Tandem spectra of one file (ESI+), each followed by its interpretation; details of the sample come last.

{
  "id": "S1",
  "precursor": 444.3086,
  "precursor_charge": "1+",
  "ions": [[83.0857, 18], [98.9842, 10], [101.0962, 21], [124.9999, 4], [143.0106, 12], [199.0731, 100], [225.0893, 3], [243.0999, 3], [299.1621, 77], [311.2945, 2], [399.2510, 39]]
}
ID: C20H47NO7P+; most likely C20H43O7P as [M+NH4]+. No structure assigned. (p = 0.85). Observed at 632 s.
Annotated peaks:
- m/z 83.0857 C6H11+
- m/z 98.9842 H4O4P+
- m/z 101.0962 C6H13O+
- m/z 124.9999 C2H6O4P+
- m/z 143.0106 C2H8O5P+
- m/z 199.0731 C6H16O5P+
- m/z 299.1621 C12H28O6P+
- m/z 399.2510 C18H40O7P+ loss of C2H7N
Candidates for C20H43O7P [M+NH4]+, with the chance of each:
- CCCCCCOCCOP(=O)(OCCOCCCC)OCCOCCCC (in silico) 0.10
- something else 0.90

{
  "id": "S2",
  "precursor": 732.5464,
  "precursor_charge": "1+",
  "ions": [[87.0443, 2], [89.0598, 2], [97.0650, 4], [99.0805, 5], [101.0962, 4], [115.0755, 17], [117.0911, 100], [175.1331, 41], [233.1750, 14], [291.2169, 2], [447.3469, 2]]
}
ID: [M+NH4]+ of C36H74O13, probably PPG (12), CC(O)COC(C)COC(C)COC(C)COC(C)COC(C)COC(C)COC(C)COC(C)COC(C)COC(C)COC(C)CO. (p = 0.89). Observed at 597 s.
Annotated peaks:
- m/z 99.0805 C6H11O+
- m/z 115.0755 C6H11O2+
- m/z 117.0911 C6H13O2+
- m/z 175.1331 C9H19O3+
- m/z 233.1750 C12H25O4+
Candidates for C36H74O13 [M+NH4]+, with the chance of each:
- PPG (12), CC(O)COC(C)COC(C)COC(C)COC(C)COC(C)COC(C)COC(C)COC(C)COC(C)COC(C)COC(C)CO 0.89
- something else 0.11

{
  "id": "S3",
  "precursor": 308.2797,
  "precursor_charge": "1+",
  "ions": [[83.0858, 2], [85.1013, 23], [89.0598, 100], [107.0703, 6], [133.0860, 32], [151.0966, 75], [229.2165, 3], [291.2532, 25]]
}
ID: Tentatively 2-[2-(2-decoxyethoxy)ethoxy]ethanol, CCCCCCCCCCOCCOCCOCCO or a related isomer (C16H34O4, [M+NH4]+). Likely class: Organooxygen compounds. (p = 0.56). Observed at 627 s.
Annotated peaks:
- m/z 85.1013 C6H13+
- m/z 107.0703 C4H11O3+
- m/z 151.0966 C6H15O4+
- m/z 291.2532 C16H35O4+ loss of NH3
Candidates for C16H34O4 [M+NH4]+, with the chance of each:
- 2-[2-(2-decoxyethoxy)ethoxy]ethanol, CCCCCCCCCCOCCOCCOCCO 0.56
- 2-[2-[2-(8-methylnonoxy)ethoxy]ethoxy]ethanol, CC(C)CCCCCCCOCCOCCOCCO 0.11
- something else 0.33

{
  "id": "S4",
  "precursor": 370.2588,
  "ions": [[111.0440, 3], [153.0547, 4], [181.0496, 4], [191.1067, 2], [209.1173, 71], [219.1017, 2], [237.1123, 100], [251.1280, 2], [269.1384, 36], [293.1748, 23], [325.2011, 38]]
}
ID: Ion formula probably C20H36NO5+. (p = 0.60). Observed at 611 s.
Annotated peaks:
- m/z 209.1173 C12H17O3+
- m/z 269.1384 C14H21O5+
- m/z 293.1748 C17H25O4+ loss of C3H11NO
- m/z 325.2011 C18H29O5+ loss of C2H7N

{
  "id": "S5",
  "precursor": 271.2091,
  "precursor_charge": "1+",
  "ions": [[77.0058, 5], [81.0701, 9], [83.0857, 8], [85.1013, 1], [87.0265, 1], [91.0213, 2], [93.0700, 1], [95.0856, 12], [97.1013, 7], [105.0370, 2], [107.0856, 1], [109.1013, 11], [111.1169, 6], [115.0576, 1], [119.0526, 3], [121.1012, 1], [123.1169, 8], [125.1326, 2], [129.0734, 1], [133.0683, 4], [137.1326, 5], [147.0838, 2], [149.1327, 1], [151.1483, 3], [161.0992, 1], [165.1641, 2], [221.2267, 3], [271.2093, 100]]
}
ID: C16H31OS+; most likely C16H30OS as [M+H]+. No structure assigned. (p = 0.88). Observed at 627 s.
Annotated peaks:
- m/z 77.0058 C2H5OS+
- m/z 81.0701 C6H9+
- m/z 83.0857 C6H11+
- m/z 85.1013 C6H13+
- m/z 87.0265 C4H7S+
- m/z 91.0213 C3H7OS+
- m/z 93.0700 C7H9+
- m/z 95.0856 C7H11+
- m/z 97.1013 C7H13+
- m/z 105.0370 C4H9OS+
- m/z 107.0856 C8H11+
- m/z 109.1013 C8H13+
- m/z 111.1169 C8H15+
- m/z 115.0576 C6H11S+
- m/z 119.0526 C5H11OS+
- m/z 121.1012 C9H13+
- m/z 123.1169 C9H15+
- m/z 125.1326 C9H17+
- m/z 129.0734 C7H13S+
- m/z 133.0683 C6H13OS+
- m/z 137.1326 C10H17+
- m/z 147.0838 C7H15OS+
- m/z 149.1327 C11H17+
- m/z 151.1483 C11H19+
- m/z 161.0992 C8H17OS+
- m/z 165.1641 C12H21+
- m/z 221.2267 C16H29+ loss of H2OS
- m/z 271.2093 C16H31OS+ (precursor)

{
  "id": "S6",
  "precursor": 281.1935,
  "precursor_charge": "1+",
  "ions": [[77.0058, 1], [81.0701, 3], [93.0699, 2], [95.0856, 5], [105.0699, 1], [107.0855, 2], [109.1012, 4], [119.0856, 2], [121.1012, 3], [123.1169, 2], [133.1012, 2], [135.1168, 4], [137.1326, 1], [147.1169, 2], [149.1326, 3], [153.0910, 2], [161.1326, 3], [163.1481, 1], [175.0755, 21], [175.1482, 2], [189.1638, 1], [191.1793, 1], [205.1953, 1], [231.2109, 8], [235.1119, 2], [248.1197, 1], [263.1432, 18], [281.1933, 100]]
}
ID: Low-mass fragments fit 163.1481 C12H19+, 161.1326 C12H17+, 149.1326 C11H17+, 147.1169 C11H15+, 135.1168 C10H15+, 133.1012 C10H13+, 123.1169 C9H15+, 121.1012 C9H13+, 119.0856 C9H11+, 109.1012 C8H13+, 107.0855 C8H11+, 105.0699 C8H9+, 95.0856 C7H11+, 93.0699 C7H9+, 81.0701 C6H9+. Formula: undetermined. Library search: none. Observed at 621 s.

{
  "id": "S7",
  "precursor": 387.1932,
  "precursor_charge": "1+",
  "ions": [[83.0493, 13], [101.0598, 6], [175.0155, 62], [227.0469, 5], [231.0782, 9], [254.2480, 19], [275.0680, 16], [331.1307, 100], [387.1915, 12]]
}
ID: C21H27N2O5+; most likely C21H26N2O5 as [M+H]+. No structure assigned. Observed at 580 s.

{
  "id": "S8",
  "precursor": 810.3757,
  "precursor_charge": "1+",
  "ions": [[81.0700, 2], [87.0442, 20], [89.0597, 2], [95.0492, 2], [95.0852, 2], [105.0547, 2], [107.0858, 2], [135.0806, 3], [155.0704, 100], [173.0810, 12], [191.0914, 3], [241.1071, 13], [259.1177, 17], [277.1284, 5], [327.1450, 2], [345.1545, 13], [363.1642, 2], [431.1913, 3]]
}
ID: [M+NH4]+ of C36H56O19, probably CC(O)CC(=O)OC(C)CC(=O)OC(C)CC(=O)OC(C)CC(=O)OC(C)CC(=O)OC(C)CC(=O)OC(C)CC(=O)OC(C)CC(=O)OC(C)CC(=O)O. Likely class: Carboxylic acids and derivatives. (p = 0.75). Observed at 583 s.
Annotated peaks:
- m/z 87.0442 C4H7O2+
- m/z 155.0704 C8H11O3+
- m/z 173.0810 C8H13O4+
- m/z 241.1071 C12H17O5+
- m/z 259.1177 C12H19O6+
- m/z 277.1284 C12H21O7+
- m/z 345.1545 C16H25O8+
Candidates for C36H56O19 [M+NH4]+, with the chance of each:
- CC(O)CC(=O)OC(C)CC(=O)OC(C)CC(=O)OC(C)CC(=O)OC(C)CC(=O)OC(C)CC(=O)OC(C)CC(=O)OC(C)CC(=O)OC(C)CC(=O)O 0.75
- something else 0.25

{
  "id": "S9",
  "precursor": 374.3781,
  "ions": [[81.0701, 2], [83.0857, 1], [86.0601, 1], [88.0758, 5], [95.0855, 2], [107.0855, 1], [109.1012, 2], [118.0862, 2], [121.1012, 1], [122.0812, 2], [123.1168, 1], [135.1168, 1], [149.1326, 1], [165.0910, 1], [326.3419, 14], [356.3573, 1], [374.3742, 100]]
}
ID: Low-mass fragments fit 135.1168 C10H15+, 123.1168 C9H15+, 122.0812 C4H12NO3+, 121.1012 C9H13+, 118.0862 C5H12NO2+, 109.1012 C8H13+, 95.0855 C7H11+, 88.0758 C4H10NO+, 81.0701 C6H9+. Formula: undetermined. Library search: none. Observed at 616 s.

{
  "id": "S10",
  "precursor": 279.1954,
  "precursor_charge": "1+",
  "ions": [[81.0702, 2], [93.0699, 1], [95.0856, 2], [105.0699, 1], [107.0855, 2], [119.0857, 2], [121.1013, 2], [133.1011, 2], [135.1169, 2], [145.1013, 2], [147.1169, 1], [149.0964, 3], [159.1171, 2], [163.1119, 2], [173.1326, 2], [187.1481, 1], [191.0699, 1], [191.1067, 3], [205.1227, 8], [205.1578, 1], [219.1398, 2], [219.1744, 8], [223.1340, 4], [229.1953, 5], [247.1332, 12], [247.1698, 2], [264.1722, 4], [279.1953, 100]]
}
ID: Ion formula C17H27O3+; adduct and structure open. (p = 1.00). Observed at 605 s.
Annotated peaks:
- m/z 81.0702 C6H9+
- m/z 93.0699 C7H9+
- m/z 95.0856 C7H11+
- m/z 105.0699 C8H9+
- m/z 107.0855 C8H11+
- m/z 119.0857 C9H11+
- m/z 121.1013 C9H13+
- m/z 133.1011 C10H13+
- m/z 135.1169 C10H15+
- m/z 145.1013 C11H13+
- m/z 147.1169 C11H15+
- m/z 149.0964 C10H13O+
- m/z 159.1171 C12H15+
- m/z 163.1119 C11H15O+
- m/z 173.1326 C13H17+
- m/z 187.1481 C14H19+ loss of C3H8O3
- m/z 191.1067 C12H15O2+ loss of C5H12O
- m/z 205.1227 C13H17O2+ loss of C4H10O
- m/z 219.1744 C15H23O+ loss of C2H4O2
- m/z 223.1340 C13H19O3+ loss of C4H8
- m/z 247.1698 C16H23O2+ loss of CH4O
- m/z 264.1722 C16H24O3+•
- m/z 279.1953 C17H27O3+ (precursor)

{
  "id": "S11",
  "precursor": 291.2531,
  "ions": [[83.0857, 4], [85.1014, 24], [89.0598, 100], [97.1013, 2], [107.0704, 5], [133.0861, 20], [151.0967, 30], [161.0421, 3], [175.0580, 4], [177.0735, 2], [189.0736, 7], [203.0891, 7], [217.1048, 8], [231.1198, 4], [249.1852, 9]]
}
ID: Tentatively 2-[2-(2-decoxyethoxy)ethoxy]ethanol, CCCCCCCCCCOCCOCCOCCO or a related isomer (C16H34O4, [M+H]+). (p = 0.55). Observed at 627 s.
Annotated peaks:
- m/z 85.1014 C6H13+
- m/z 107.0704 C4H11O3+
- m/z 151.0967 C6H15O4+
Candidates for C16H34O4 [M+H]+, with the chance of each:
- 2-[2-(2-decoxyethoxy)ethoxy]ethanol, CCCCCCCCCCOCCOCCOCCO 0.55
- 2-[2-[2-(8-methylnonoxy)ethoxy]ethoxy]ethanol, CC(C)CCCCCCCOCCOCCOCCO 0.07
- 2-[2-[2-(3-methylnonoxy)ethoxy]ethoxy]ethanol, CCCCCCC(C)CCOCCOCCOCCO 0.03
- 2-[2-[2-(7-methylnonoxy)ethoxy]ethoxy]ethanol, CCC(C)CCCCCCOCCOCCOCCO 0.03
- something else 0.32

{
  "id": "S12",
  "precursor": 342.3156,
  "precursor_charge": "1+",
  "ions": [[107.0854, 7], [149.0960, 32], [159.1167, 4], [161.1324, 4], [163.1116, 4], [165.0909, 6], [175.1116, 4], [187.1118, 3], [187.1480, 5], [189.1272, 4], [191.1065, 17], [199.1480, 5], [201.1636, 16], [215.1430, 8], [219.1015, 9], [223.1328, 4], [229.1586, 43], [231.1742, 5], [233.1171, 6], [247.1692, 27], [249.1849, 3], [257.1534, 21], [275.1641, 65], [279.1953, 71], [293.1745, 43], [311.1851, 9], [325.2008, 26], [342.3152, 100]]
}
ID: Low-mass fragments fit 161.1324 C12H17+, 159.1167 C12H15+, 107.0854 C8H11+. Formula: undetermined. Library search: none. Observed at 604 s.

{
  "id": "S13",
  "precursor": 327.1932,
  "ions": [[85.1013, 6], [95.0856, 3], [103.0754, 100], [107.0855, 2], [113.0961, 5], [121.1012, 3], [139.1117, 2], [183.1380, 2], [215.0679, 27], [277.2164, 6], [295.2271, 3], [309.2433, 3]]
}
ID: Ion formula probably C14H32O6P+. (p = 0.75). Observed at 582 s.
Annotated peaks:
- m/z 85.1013 C6H13+
- m/z 103.0754 C5H11O2+
- m/z 113.0961 C7H13O+
- m/z 215.0679 C6H16O6P+

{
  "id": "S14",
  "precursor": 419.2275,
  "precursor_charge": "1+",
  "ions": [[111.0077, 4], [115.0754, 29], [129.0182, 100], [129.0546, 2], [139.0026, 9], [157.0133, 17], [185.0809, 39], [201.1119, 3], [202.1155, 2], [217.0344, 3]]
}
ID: Tentatively CCCCOC(=O)COC(=O)CC(O)(CC(=O)OCCCC)C(=O)OCCCC or a related isomer (C20H34O9, [M+H]+). (p = 0.51). Observed at 596 s.
Annotated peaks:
- m/z 111.0077 C5H3O3+
- m/z 115.0754 C6H11O2+
- m/z 129.0182 C5H5O4+
- m/z 157.0133 C6H5O5+
- m/z 185.0809 C9H13O4+

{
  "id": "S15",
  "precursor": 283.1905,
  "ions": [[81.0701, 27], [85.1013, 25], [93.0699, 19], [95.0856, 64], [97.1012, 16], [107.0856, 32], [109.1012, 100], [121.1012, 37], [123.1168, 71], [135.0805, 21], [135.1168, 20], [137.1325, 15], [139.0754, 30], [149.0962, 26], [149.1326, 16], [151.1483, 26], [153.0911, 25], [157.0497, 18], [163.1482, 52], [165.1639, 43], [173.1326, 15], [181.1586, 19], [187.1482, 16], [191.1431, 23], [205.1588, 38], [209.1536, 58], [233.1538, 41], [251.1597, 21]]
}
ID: C16H27O4+; most likely C16H26O4 as [M+H]+. No structure assigned. (p = 0.83). Observed at 614 s.
Annotated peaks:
- m/z 81.0701 C6H9+
- m/z 85.1013 C6H13+
- m/z 93.0699 C7H9+
- m/z 95.0856 C7H11+
- m/z 97.1012 C7H13+
- m/z 107.0856 C8H11+
- m/z 109.1012 C8H13+
- m/z 121.1012 C9H13+
- m/z 123.1168 C9H15+
- m/z 135.0805 C9H11O+
- m/z 135.1168 C10H15+
- m/z 137.1325 C10H17+
- m/z 139.0754 C8H11O2+
- m/z 149.0962 C10H13O+
- m/z 149.1326 C11H17+
- m/z 151.1483 C11H19+
- m/z 153.0911 C9H13O2+
- m/z 157.0497 C7H9O4+
- m/z 163.1482 C12H19+
- m/z 165.1639 C12H21+
- m/z 173.1326 C13H17+
- m/z 181.1586 C12H21O+
- m/z 187.1482 C14H19+ loss of C2H8O4
- m/z 191.1431 C13H19O+ loss of C3H8O3
- m/z 205.1588 C14H21O+ loss of C2H6O3
- m/z 209.1536 C13H21O2+ loss of C3H6O2
- m/z 233.1538 C15H21O2+ loss of CH6O2

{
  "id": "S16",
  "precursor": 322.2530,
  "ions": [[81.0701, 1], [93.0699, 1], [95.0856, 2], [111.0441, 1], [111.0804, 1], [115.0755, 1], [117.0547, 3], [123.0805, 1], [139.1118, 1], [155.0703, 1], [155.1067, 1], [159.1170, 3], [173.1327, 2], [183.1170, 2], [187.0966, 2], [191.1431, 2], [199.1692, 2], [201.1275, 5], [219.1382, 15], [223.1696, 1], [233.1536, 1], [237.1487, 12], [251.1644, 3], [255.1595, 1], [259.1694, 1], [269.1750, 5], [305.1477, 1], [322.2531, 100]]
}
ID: Low-mass fragments fit 173.1327 C13H17+, 159.1170 C12H15+, 117.0547 C5H9O3+, 115.0755 C6H11O2+, 111.0441 C6H7O2+, 95.0856 C7H11+, 81.0701 C6H9+. Formula: undetermined. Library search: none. Observed at 577 s.

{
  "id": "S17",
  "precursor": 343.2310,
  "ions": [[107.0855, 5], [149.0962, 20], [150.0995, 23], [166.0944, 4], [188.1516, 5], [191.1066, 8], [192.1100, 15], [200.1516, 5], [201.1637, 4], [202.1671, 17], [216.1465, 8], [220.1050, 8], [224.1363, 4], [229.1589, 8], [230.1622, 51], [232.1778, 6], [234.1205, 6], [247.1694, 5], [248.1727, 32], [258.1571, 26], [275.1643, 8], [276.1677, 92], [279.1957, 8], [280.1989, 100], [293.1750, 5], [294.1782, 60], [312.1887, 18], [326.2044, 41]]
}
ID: Ion formula probably C18H32NO5+. The selected precursor is its M+1 isotope peak. Observed at 605 s.

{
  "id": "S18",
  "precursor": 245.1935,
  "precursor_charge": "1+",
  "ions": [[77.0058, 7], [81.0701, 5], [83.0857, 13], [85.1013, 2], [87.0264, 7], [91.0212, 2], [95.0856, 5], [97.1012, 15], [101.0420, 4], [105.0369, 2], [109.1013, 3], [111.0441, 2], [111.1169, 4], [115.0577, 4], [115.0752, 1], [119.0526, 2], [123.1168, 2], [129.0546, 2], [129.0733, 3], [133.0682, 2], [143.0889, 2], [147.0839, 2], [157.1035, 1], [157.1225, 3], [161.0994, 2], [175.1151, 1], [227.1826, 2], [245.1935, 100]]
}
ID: C14H29OS+; most likely C14H28OS as [M+H]+. No structure assigned. (p = 0.90). Observed at 622 s.
Annotated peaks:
- m/z 77.0058 C2H5OS+
- m/z 81.0701 C6H9+
- m/z 83.0857 C6H11+
- m/z 85.1013 C6H13+
- m/z 87.0264 C4H7S+
- m/z 91.0212 C3H7OS+
- m/z 95.0856 C7H11+
- m/z 97.1012 C7H13+
- m/z 101.0420 C5H9S+
- m/z 105.0369 C4H9OS+
- m/z 109.1013 C8H13+
- m/z 111.1169 C8H15+
- m/z 115.0577 C6H11S+
- m/z 119.0526 C5H11OS+
- m/z 123.1168 C9H15+
- m/z 129.0733 C7H13S+
- m/z 133.0682 C6H13OS+
- m/z 143.0889 C8H15S+
- m/z 147.0839 C7H15OS+ loss of C7H14
- m/z 161.0994 C8H17OS+ loss of C6H12
- m/z 175.1151 C9H19OS+ loss of C5H10
- m/z 227.1826 C14H27S+ loss of H2O
- m/z 245.1935 C14H29OS+ (precursor)

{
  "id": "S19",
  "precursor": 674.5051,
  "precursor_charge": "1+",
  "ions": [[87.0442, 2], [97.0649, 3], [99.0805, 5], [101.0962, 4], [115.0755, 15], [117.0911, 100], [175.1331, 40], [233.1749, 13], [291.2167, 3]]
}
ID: [M+NH4]+ of C33H68O12, probably PPG (11), CC(O)COC(C)COC(C)COC(C)COC(C)COC(C)COC(C)COC(C)COC(C)COC(C)COC(C)CO. Likely class: Organooxygen compounds. (p = 0.71). Observed at 579 s.
Annotated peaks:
- m/z 99.0805 C6H11O+
- m/z 115.0755 C6H11O2+
- m/z 117.0911 C6H13O2+
- m/z 175.1331 C9H19O3+
- m/z 233.1749 C12H25O4+
Candidates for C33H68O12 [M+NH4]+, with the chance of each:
- PPG (11), CC(O)COC(C)COC(C)COC(C)COC(C)COC(C)COC(C)COC(C)COC(C)COC(C)COC(C)CO 0.71
- something else 0.29

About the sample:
Source given for the study: environmental samples
Instrument: Q Exactive
Study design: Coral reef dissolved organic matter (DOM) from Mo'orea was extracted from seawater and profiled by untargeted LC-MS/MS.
Method: Q Exactive LC-MS/MS, PPL extract
Material: seawater DOM (PPL extract)
Setting: coral reef, Mo'orea
Study: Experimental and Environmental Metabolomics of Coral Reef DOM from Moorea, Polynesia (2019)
